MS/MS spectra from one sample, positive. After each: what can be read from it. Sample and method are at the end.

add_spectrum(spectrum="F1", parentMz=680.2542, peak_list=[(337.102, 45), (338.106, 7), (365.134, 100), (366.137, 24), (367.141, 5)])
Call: Tentative formulas, best first: C32H42NO15+ (score 0.29, explains 100%). tR 537 s.

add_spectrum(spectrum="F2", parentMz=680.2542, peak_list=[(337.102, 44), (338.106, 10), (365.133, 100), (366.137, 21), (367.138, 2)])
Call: Tentative formulas, best first: C32H42NO15+ (score 0.26, explains 100%). tR 408 s.

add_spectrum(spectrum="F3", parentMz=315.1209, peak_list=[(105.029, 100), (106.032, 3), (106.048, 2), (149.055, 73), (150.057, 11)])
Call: The ion is C18H19O5+. A better scan would help confirm this. Much of the strong signal is not assigned to this ion. tR 256 s.

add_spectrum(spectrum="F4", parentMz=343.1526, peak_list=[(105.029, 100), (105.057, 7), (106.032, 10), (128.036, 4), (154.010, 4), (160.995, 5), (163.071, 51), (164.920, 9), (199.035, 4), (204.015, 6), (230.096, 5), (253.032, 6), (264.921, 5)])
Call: The ion is C20H23O5+. A better scan would help confirm this. Much of the strong signal is not assigned to this ion. tR 382 s.

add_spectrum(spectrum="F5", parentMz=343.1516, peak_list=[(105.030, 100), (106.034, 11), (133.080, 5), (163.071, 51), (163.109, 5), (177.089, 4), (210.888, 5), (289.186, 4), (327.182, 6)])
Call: The ion is C20H23O5+. A better scan would help confirm this. Much of the strong signal is not assigned to this ion. tR 414 s.

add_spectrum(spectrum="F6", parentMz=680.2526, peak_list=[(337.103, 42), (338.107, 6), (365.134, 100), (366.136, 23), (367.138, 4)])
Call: Tentative formulas, best first: C32H42NO15+ (score 0.35, explains 96%). tR 471 s.

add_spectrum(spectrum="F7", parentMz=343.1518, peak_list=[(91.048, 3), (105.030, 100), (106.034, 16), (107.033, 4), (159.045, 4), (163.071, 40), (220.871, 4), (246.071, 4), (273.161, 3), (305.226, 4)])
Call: The ion is C20H23O5+. A better scan would help confirm this. Much of the strong signal is not assigned to this ion. tR 225 s.

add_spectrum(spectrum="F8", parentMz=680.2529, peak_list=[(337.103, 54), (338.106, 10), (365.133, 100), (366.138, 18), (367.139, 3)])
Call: Tentative formulas, best first: C32H42NO15+ (score 0.33, explains 100%). tR 505 s.

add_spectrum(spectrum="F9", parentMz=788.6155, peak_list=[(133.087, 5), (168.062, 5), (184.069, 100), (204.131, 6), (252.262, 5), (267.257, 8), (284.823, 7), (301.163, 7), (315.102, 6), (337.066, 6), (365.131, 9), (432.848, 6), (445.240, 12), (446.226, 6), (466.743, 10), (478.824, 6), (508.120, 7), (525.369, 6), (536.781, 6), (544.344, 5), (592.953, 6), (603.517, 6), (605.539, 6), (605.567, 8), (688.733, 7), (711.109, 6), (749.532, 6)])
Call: Ion formula probably C44H87NO8P+. tR 484 s.

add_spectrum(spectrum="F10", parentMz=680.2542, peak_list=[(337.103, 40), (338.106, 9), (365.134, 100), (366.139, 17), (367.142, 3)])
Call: Tentative formulas, best first: C32H42NO15+ (score 0.30, explains 100%). tR 441 s.

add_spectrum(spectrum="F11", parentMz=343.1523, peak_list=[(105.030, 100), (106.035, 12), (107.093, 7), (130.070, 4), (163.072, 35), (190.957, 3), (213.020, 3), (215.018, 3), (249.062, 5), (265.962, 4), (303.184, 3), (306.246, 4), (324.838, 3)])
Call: The ion is C20H23O5+. A better scan would help confirm this. Much of the strong signal is not assigned to this ion. tR 288 s.

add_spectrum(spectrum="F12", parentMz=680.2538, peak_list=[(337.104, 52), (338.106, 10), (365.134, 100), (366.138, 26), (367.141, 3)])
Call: Tentative formulas, best first: C32H42NO15+ (score 0.32, explains 100%). tR 345 s.

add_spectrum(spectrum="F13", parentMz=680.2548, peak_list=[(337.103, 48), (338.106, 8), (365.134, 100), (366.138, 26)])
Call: Tentative formulas, best first: C32H42NO15+ (score 0.21, explains 100%). tR 378 s.

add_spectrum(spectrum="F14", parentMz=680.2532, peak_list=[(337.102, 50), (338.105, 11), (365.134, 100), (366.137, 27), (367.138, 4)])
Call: Tentative formulas, best first: C32H42NO15+ (score 0.36, explains 100%). tR 284 s.

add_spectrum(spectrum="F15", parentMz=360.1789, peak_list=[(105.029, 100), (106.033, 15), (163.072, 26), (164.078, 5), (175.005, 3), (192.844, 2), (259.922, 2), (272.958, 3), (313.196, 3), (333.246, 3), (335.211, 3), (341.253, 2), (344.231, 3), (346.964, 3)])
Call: Ion formula probably C20H26NO5+. A better scan would help confirm this. Much of the strong signal is not assigned to this ion. tR 361 s.

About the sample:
Acquired on: maXis
Run type: blank
Study: Letrozole Treated Mice Fecal Metabolome
Repository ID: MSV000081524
